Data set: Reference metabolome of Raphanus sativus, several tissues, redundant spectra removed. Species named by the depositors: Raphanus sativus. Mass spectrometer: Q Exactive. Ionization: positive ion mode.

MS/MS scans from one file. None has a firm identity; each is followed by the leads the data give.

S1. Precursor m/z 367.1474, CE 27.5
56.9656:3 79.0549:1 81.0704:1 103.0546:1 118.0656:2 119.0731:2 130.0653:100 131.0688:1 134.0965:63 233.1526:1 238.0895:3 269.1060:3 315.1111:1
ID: Formula candidates: C21H23N2O2S+ (79% of fragment height). The first would be C21H22N2O2S as [M+H]+. Assuming C21H23N2O2S+: peaks explained: 134.0965 C9H12N+, 130.0653 C9H8N+.

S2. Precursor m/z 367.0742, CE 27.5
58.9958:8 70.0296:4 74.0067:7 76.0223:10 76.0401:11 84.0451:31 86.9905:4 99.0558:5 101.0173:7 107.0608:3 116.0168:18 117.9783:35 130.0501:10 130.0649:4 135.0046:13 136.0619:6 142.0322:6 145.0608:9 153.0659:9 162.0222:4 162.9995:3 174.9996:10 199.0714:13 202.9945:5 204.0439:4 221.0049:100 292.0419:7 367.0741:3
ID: Formula candidates: C11H19N4O6S2+ (76% of fragment height). Fragments with one fitting formula: 153.0659 C7H9N2O2+, 145.0608 C5H9N2O3+, 136.0619 C5H6N5+, 130.0501 C5H8NO3+, 99.0558 C4H7N2O+, 84.0451 C4H6NO+. Commonly read as 84.0451 (glutamate or glutamine fragment), though other structures fit.

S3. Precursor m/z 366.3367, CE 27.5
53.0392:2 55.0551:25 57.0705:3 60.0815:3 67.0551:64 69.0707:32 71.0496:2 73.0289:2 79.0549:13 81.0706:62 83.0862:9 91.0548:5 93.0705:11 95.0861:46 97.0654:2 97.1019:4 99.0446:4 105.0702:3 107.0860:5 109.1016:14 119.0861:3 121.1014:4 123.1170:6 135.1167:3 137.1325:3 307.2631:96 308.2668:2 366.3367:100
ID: Tentatively the lipid FA 18:2 ester of choline (C23H44NO2, [M]+). Confidence 0.65.
Assigned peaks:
366.3367 C23H44NO2+ (precursor)
307.2631 C20H35O2+ loss of C3H9N
123.1170 C9H15+
109.1016 C8H13+
107.0860 C8H11+
99.0446 C5H7O2+
95.0861 C7H11+
93.0705 C7H9+
91.0548 C7H7+
83.0862 C6H11+
81.0706 C6H9+
79.0549 C6H7+
69.0707 C5H9+
67.0551 C5H7+
55.0551 C4H7+
